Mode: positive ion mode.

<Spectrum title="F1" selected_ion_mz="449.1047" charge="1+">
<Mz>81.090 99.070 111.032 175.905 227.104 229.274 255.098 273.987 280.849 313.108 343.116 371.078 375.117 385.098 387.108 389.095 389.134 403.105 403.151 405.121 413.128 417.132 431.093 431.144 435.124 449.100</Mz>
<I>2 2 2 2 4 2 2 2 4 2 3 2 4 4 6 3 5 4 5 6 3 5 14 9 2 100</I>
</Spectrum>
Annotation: Mass differences fit H2O to 431.093, HCl to 413.128. RT 42 s.

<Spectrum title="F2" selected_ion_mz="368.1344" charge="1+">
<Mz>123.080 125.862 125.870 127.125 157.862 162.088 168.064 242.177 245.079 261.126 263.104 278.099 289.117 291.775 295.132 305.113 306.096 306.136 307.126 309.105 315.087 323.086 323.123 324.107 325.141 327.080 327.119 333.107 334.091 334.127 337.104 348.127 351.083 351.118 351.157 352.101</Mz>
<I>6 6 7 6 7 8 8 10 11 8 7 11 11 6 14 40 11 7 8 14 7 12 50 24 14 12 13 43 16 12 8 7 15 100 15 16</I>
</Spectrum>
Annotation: Likely metal adduct ion. RT 86 s.

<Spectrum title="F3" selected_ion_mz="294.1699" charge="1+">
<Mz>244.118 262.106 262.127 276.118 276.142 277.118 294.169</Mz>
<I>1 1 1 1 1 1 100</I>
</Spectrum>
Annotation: Tentative composition C16H24NO4+. This ion alone may not settle the call. RT 37 s.

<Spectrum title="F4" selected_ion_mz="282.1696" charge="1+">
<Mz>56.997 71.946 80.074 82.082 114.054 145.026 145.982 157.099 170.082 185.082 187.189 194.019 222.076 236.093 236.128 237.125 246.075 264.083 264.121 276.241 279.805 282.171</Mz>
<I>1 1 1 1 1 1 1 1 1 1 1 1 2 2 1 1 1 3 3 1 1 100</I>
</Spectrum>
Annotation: Tentative composition C15H24NO4+. This ion alone may not settle the call. RT 92 s.

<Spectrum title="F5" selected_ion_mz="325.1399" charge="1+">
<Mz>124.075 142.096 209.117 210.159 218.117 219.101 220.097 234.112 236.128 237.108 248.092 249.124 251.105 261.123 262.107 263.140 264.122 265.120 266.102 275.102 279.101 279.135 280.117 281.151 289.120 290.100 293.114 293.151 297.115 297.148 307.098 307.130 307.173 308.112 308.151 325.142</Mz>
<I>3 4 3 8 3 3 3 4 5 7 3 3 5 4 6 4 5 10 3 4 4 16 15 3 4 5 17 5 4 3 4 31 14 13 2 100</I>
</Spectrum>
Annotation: Formula candidates: C16H17N6O2+ (score 0.18, explains 48%). Mass differences fit H2O to 307.130, CH4O to 293.114, CH3NO to 280.117, CH2O2 to 279.135. Small ions: 142.096 C6H12N3O+, 124.075 C7H10NO+. RT 184 s.

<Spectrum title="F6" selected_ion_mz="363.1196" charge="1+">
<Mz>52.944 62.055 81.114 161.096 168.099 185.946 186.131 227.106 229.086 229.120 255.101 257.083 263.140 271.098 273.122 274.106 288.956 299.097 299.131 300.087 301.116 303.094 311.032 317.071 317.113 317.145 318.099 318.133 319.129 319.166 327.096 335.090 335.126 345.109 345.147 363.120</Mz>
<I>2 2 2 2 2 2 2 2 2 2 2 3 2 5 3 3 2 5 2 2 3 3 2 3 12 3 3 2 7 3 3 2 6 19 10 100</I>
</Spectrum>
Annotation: Main product ions: 345.109 C20H18NaO4+, 317.113 C19H18NaO3+. Tentative composition C20H20NaO5+. RT 80 s.

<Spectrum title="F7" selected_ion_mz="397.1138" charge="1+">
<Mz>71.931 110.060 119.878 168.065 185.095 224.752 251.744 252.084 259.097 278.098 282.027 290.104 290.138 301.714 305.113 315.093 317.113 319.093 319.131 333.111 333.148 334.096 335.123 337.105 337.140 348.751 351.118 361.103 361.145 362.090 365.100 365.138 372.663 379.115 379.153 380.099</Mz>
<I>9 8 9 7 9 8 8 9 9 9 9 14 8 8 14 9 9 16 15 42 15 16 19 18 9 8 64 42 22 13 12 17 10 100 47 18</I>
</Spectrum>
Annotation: Small ions: 168.065 C8H10NO3+, 110.060 C6H8NO+. RT 92 s.

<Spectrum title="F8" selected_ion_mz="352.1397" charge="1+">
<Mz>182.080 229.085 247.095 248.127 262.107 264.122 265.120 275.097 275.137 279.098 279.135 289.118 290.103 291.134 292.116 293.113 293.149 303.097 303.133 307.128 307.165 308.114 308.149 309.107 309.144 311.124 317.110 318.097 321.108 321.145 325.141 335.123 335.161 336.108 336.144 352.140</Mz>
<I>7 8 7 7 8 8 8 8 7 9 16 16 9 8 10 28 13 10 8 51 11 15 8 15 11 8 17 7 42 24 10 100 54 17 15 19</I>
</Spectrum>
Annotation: Likely metal adduct ion. RT 174 s.

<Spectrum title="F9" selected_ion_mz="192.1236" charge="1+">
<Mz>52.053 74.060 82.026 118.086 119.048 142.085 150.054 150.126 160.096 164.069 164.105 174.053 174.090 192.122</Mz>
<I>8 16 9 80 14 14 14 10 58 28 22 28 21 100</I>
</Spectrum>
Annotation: C8H18NO4+; most likely C8H17NO4 as [M+H]+. No structure assigned. This scan alone may not settle the call. RT 52 s.

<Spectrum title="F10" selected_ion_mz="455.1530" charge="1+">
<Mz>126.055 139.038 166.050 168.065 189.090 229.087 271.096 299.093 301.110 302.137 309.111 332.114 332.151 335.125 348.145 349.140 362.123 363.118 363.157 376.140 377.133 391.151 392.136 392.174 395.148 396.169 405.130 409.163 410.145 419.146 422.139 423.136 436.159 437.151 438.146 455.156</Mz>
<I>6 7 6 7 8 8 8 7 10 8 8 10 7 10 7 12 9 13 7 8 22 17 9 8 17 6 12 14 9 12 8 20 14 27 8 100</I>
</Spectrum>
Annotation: Small ions: 168.065 C8H10NO3+, 126.055 C6H8NO2+. RT 228 s.

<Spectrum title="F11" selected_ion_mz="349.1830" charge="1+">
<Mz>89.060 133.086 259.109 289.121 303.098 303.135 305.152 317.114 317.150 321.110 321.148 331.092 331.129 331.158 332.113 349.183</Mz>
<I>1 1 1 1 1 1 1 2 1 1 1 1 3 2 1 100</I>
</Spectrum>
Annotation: Small ions: 133.086 C6H13O3+, 89.060 C4H9O2+. Commonly read as 133.086 (polyethylene glycol unit), 89.060 (polyethylene glycol unit), though other structures fit. RT 41 s.

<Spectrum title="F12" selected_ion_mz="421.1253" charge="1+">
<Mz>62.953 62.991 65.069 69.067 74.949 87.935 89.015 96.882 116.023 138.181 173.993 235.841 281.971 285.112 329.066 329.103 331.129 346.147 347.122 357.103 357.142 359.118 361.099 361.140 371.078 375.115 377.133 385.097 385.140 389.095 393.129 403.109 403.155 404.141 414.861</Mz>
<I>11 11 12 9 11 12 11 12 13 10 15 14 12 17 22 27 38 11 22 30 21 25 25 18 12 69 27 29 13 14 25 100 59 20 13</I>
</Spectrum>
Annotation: Tentative composition C22H22NaO7+. RT 72 s.

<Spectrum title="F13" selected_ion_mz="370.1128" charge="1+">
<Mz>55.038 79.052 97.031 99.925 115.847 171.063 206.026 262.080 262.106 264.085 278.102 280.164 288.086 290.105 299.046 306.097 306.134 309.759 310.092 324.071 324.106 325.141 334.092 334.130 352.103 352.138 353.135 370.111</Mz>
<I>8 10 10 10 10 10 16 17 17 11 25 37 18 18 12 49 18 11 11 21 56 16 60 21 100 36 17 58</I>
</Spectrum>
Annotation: Main product ions: 352.103 C16H18NO8+, 334.092 C16H16NO7+, 324.106 C15H18NO7+. Tentative composition C16H20NO9+. RT 62 s.

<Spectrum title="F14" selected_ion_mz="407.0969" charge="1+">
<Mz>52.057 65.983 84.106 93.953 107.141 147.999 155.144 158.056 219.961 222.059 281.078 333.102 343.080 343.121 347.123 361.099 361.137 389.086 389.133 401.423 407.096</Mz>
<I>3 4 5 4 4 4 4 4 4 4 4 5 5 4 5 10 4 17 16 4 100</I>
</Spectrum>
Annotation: Mass differences fit H2O to 389.086, CH2O2 + H2O to 343.080. RT 46 s.

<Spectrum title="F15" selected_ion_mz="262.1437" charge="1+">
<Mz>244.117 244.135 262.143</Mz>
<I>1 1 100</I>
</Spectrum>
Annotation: Tentative composition C15H20NO3+. This scan alone may not settle the call. RT 37 s.

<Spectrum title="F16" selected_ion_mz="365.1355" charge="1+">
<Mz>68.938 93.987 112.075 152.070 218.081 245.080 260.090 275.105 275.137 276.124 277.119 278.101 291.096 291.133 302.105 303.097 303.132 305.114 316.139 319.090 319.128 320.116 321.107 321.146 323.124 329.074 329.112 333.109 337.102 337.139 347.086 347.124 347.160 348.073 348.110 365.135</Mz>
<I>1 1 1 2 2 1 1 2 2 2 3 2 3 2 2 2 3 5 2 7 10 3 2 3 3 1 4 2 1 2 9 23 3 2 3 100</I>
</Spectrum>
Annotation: Mass differences fit H2O to 347.124, C2H2O to 323.124, CH2O2 to 319.128, C2H4O2 to 305.114. Small ions: 152.070 C8H10NO2+, 112.075 C6H10NO+. RT 61 s.

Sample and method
Source given for the study: environmental samples
Acquired on: Q Exactive
Material: deep seawater dissolved organic matter
Setting: GOSHIP cruise, Pacific, deep water (>500 m)
Study: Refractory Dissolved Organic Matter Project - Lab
